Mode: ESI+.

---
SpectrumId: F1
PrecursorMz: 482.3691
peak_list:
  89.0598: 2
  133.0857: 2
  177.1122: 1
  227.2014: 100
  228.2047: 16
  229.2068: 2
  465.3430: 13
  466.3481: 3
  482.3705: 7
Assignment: [M+NH4]+ of C24H48O8; probably CCCCCCCCCCCC(=O)OCCOCCOCCOCCOCCOCCO or a near isomer. Class: Fatty Acyls. Confidence 0.77. Observed at 377 s.
Structure candidates for C24H48O8 [M+NH4]+, most likely first: CCCCCCCCCCCC(=O)OCCOCCOCCOCCOCCOCCO, p=0.77; not listed, p=0.23
Assigned peaks: 227.2014 C14H27O2+; 465.3430 C24H49O8+ loss of NH3; 482.3705 C24H52NO8+ (precursor)

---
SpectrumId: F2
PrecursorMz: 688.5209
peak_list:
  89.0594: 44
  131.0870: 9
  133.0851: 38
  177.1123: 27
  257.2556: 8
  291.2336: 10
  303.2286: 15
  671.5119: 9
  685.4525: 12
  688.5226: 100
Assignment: C34H74NO12+; most likely C34H70O12 as [M+NH4]+. No structure assigned. Observed at 392 s.

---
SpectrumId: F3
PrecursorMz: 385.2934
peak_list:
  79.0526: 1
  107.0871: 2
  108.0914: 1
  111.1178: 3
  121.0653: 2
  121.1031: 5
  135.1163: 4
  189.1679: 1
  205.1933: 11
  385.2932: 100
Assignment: Best ion formula, uncertain: C22H41O5+. This scan alone may not settle the call. Observed at 397 s.

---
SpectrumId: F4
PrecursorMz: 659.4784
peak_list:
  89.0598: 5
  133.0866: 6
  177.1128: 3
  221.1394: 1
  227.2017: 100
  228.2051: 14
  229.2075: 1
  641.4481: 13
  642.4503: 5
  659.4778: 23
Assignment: By mass alone: 89.0598 C4H9O2+. Observed at 374 s.

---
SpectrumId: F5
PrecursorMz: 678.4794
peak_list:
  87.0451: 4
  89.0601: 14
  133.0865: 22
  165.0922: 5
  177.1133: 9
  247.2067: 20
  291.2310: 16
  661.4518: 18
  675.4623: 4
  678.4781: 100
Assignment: Best ion formula, uncertain: C35H68NO11+. Confidence 0.78. Observed at 383 s.
Assigned peaks: 89.0601 C4H9O2+; 247.2067 C17H27O+; 291.2310 C19H31O2+; 661.4518 C35H65O11+ loss of NH3

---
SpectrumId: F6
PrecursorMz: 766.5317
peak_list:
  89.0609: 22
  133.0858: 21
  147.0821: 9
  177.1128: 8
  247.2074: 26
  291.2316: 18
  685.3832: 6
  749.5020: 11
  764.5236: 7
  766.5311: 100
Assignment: Best ion formula, uncertain: C39H76NO13+. This scan alone may not settle the call. Observed at 382 s.

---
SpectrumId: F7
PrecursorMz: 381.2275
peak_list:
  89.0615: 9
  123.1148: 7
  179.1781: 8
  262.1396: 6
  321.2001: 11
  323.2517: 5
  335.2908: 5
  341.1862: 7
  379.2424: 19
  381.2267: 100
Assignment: Not annotated. Observed at 390 s.

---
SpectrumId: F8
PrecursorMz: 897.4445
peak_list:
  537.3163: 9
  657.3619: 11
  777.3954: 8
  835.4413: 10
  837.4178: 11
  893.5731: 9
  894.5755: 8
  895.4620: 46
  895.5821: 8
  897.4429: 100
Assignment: Best ion formula, uncertain: C43H70NaO18+. This scan alone may not settle the call. Observed at 391 s.

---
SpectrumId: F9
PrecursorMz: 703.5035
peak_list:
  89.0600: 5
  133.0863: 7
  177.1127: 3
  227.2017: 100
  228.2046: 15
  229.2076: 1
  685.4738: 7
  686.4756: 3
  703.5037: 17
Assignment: Best ion formula, uncertain: C34H72NO13+. What was isolated is the M+1 isotope of that ion. Observed at 373 s.

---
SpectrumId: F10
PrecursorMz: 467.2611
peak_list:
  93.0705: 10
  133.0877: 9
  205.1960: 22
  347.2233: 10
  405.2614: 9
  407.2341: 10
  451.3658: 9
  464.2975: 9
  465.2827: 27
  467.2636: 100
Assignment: Best ion formula, uncertain: C23H40NaO8+. This scan alone may not settle the call. Observed at 394 s.

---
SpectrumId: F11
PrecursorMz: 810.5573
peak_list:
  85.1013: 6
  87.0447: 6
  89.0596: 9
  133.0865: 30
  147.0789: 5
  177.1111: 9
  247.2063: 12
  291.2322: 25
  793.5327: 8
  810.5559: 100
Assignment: C41H80NO14+; most likely C41H76O14 as [M+NH4]+. No structure assigned. This scan alone may not settle the call. Confidence 0.70. Observed at 381 s.
Structure candidates for C41H76O14 [M+NH4]+, most likely first: CCCCCCCCCc1ccc(OCCOCCOCCOCCOCCOCCOCCOCCOCCOCCOCCOCCOCCO)cc1, p=0.30; not listed, p=0.70
Assigned peaks: 85.1013 C6H13+; 87.0447 C4H7O2+; 89.0596 C4H9O2+; 247.2063 C17H27O+; 291.2322 C19H31O2+; 793.5327 C41H77O14+ loss of NH3; 810.5559 C41H80NO14+ (precursor)

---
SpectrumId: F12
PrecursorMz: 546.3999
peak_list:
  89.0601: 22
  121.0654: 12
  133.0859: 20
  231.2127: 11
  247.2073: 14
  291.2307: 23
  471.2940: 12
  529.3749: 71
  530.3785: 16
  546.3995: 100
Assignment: [M+NH4]+ of C29H52O8; a weak lead is CCCCCCCCCc1ccc(OCCOCCOCCOCCOCCOCCOCCO)cc1 or something close to it. Confidence 0.52. Observed at 384 s.
Structure candidates for C29H52O8 [M+NH4]+, most likely first: CCCCCCC(C)(C)c1ccc(OCCOCCOCCOCCOCCOCCOCCO)cc1, p=0.21; CCCCCCCCCc1ccc(OCCOCCOCCOCCOCCOCCOCCO)cc1, p=0.12; not listed, p=0.67
Assigned peaks: 121.0654 C8H9O+; 291.2307 C19H31O2+; 529.3749 C29H53O8+ loss of NH3; 546.3995 C29H56NO8+ (precursor)

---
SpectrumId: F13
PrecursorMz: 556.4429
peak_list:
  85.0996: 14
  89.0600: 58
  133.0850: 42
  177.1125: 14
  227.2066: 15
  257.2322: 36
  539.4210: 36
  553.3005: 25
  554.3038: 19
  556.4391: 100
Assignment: C28H62NO9+; most likely C28H58O9 as [M+NH4]+. No structure assigned. Observed at 394 s.

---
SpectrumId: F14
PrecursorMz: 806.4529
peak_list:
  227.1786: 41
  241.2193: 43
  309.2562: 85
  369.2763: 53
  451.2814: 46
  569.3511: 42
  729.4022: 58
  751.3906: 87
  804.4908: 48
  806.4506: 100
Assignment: Best ion formula, uncertain: C39H68NO16+. Confidence 0.54. Observed at 390 s.
Assigned peaks: 227.1786 C17H23+; 309.2562 C23H33+; 369.2763 C25H37O2+; 569.3511 C27H53O12+; 729.4022 C37H61O14+ loss of C2H7NO2; 806.4506 C39H68NO16+ (precursor)

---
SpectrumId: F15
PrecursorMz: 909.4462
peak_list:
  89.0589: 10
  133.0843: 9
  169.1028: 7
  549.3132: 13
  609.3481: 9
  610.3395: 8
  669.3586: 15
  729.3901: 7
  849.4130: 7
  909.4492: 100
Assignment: Best ion formula, uncertain: C44H70NaO18+. Observed at 389 s.

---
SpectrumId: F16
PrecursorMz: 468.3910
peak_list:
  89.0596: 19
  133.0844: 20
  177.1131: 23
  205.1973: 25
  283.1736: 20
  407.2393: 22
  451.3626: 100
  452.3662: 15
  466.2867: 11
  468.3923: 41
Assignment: C24H54NO7+; most likely C24H50O7 as [M+NH4]+. No structure assigned. This scan alone may not settle the call. Confidence 0.70. Observed at 396 s.
Structure candidates for C24H50O7 [M+NH4]+, most likely first: Hexaethylene glycol monododecyl ether, CCCCCCCCCCCCOCCOCCOCCOCCOCCOCCO, p=0.27; not listed, p=0.73
Assigned peaks: 283.1736 C12H27O7+ loss of C12H27N; 451.3626 C24H51O7+ loss of NH3; 468.3923 C24H54NO7+ (precursor)

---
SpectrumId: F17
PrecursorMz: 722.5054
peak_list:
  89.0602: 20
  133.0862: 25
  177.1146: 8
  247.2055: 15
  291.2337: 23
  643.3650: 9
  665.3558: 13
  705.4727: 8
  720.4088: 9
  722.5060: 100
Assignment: Best ion formula, uncertain: C37H72NO12+. Observed at 383 s.

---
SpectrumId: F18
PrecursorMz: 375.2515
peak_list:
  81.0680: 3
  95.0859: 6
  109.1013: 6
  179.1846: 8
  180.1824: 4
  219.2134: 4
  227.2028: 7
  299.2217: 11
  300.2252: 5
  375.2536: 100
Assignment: By mass alone: 109.1013 C8H13+, 95.0859 C7H11+. Observed at 388 s.

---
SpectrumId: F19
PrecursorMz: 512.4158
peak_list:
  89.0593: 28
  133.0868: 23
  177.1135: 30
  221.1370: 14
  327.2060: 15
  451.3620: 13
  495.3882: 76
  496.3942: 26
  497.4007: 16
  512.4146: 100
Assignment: Best ion formula, uncertain: C26H58NO8+. Confidence 0.74. Observed at 396 s.
Assigned peaks: 89.0593 C4H9O2+; 221.1370 C10H21O5+; 451.3620 C24H51O7+ loss of C2H7NO; 495.3882 C26H55O8+ loss of NH3; 512.4146 C26H58NO8+ (precursor)

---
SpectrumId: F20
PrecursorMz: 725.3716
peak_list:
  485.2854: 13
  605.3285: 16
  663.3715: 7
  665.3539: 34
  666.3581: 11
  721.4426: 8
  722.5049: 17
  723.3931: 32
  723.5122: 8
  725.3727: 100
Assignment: Best ion formula, uncertain: C35H58NaO14+. This scan alone may not settle the call. Confidence 0.70. Observed at 388 s.
Assigned peaks: 485.2854 C27H42NaO6+; 663.3715 C34H56NaO11+ loss of CH2O3; 665.3539 C35H53O12+ loss of H5NaO2; 725.3727 C35H58NaO14+ (precursor)

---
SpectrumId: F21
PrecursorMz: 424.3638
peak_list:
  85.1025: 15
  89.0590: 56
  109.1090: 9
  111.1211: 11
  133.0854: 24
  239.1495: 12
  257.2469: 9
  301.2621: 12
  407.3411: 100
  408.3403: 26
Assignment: Best ion formula, uncertain: C22H50NO6+. Another ion of the same compound would help confirm this. Observed at 397 s.

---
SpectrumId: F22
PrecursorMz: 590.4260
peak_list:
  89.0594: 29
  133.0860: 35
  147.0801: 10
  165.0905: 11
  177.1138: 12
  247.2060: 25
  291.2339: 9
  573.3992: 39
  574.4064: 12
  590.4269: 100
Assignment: Best ion formula, uncertain: C31H60NO9+. Confidence 0.79. Observed at 382 s.
Assigned peaks: 147.0801 C10H11O+; 165.0905 C10H13O2+; 247.2060 C17H27O+; 573.3992 C31H57O9+ loss of NH3; 590.4269 C31H60NO9+ (precursor)

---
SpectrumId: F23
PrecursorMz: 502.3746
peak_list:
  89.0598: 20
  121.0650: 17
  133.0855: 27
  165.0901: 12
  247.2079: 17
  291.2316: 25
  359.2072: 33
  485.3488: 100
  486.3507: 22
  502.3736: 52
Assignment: C27H52NO7+; most likely C27H48O7 as [M+NH4]+. No structure assigned. Class: Benzene and substituted derivatives. Confidence 0.87. Observed at 385 s.
Structure candidates for C27H48O7 [M+NH4]+, most likely first: CCCCCCC(C)(C)c1ccc(OCCOCCOCCOCCOCCOCCO)cc1, p=0.13; CCCCCCCCCc1ccc(OCCOCCOCCOCCOCCOCCO)cc1, p=0.12; not listed, p=0.75
Assigned peaks: 121.0650 C8H9O+; 165.0901 C10H13O2+; 359.2072 C18H31O7+ loss of C9H21N; 485.3488 C27H49O7+ loss of NH3; 502.3736 C27H52NO7+ (precursor)

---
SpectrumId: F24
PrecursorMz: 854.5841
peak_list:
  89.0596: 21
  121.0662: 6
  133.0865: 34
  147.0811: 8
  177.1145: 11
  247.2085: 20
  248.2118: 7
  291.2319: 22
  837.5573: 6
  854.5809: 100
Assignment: Best ion formula, uncertain: C43H84NO15+. Confidence 0.79. Observed at 380 s.
Assigned peaks: 89.0596 C4H9O2+; 147.0811 C10H11O+; 291.2319 C19H31O2+; 837.5573 C43H81O15+ loss of NH3; 854.5809 C43H84NO15+ (precursor)

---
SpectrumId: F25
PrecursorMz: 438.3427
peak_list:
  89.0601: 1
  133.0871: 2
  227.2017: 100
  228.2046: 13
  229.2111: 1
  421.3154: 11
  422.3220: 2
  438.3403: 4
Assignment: Best ion formula, uncertain: C22H48NO7+. The call may need more than this one scan. Observed at 380 s.

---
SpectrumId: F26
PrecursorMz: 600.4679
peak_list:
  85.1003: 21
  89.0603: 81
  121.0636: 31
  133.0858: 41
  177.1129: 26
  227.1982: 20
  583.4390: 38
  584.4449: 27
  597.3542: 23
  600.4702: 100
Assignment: [M+NH4]+ of C30H62O10; a weak lead is Polidocanol, CCCCCCCCCCCCOCCOCCOCCOCCOCCOCCOCCOCCOCCO or something close to it. Class: Organooxygen compounds. Confidence 0.62. Observed at 393 s.
Structure candidates for C30H62O10 [M+NH4]+, most likely first: Polidocanol, CCCCCCCCCCCCOCCOCCOCCOCCOCCOCCOCCOCCOCCO, p=0.62; not listed, p=0.38
Assigned peaks: 85.1003 C6H13+; 89.0603 C4H9O2+; 121.0636 C8H9O+; 583.4390 C30H63O10+ loss of NH3; 600.4702 C30H66NO10+ (precursor)

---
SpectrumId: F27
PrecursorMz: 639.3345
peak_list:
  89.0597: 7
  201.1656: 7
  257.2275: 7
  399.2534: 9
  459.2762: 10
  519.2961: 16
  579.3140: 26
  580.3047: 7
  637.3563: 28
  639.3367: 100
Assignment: Best ion formula, uncertain: C31H52NaO12+. This scan alone may not settle the call. Confidence 0.79. Observed at 389 s.
Assigned peaks: 89.0597 C4H9O2+; 257.2275 C19H29+; 459.2762 C20H43O11+ loss of C11H9NaO; 519.2961 C29H43O8+ loss of C2H9NaO4; 639.3367 C31H52NaO12+ (precursor)

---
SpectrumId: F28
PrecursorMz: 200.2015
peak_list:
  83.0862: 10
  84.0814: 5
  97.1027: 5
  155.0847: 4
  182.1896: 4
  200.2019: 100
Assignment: C12H26NO+; most likely C12H25NO as [M+H]+. No structure assigned. Confidence 0.87. Observed at 391 s.
Structure candidates for C12H25NO [M+H]+, most likely first: CCCCCC=CCCCNCCO (in silico), p=0.14; not listed, p=0.86
Assigned peaks: 83.0862 C6H11+ loss of C6H15NO; 84.0814 C5H10N+ loss of C7H16O; 182.1896 C12H24N+ loss of H2O; 200.2019 C12H26NO+ (precursor)

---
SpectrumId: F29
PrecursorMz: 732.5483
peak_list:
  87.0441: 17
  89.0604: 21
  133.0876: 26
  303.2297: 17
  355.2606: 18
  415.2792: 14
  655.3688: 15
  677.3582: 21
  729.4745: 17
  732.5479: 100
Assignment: Best ion formula, uncertain: C36H78NO13+. Observed at 391 s.

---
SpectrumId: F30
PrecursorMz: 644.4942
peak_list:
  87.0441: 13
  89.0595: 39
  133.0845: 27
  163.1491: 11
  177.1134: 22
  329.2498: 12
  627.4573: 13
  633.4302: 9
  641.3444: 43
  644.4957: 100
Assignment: Best ion formula, uncertain: C32H70NO11+. Observed at 392 s.

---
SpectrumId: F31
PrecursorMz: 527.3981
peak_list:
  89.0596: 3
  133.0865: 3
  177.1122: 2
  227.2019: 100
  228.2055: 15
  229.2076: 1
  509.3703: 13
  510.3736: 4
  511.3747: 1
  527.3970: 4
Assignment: Best ion formula, uncertain: C26H56NO9+. What was isolated is the M+1 isotope of that ion. Observed at 375 s.

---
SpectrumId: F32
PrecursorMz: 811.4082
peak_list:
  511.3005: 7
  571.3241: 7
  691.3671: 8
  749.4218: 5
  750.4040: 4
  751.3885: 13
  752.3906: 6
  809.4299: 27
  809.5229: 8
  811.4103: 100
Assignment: Best ion formula, uncertain: C39H64NaO16+. This scan alone may not settle the call. Confidence 0.81. Observed at 390 s.
Assigned peaks: 511.3005 C29H44NaO6+; 571.3241 C31H48NaO8+; 752.3906 C37H61NaO14+•; 811.4103 C39H64NaO16+ (precursor)

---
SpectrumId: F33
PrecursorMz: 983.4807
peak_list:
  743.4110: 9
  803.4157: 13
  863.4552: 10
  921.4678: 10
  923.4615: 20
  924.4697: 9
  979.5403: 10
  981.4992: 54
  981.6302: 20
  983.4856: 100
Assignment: Best ion formula, uncertain: C47H76NaO20+. This scan alone may not settle the call. Observed at 395 s.

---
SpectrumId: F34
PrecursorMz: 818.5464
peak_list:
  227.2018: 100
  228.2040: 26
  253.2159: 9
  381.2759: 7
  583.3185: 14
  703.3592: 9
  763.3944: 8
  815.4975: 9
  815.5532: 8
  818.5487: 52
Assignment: Composition C39H80NO16+; not identified further. This scan alone may not settle the call. Observed at 395 s.

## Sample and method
Mass spectrometer: maXis
Study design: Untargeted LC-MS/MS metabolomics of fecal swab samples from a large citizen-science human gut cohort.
Run type: blank
Project: AmericanGut3K dataset
Accession: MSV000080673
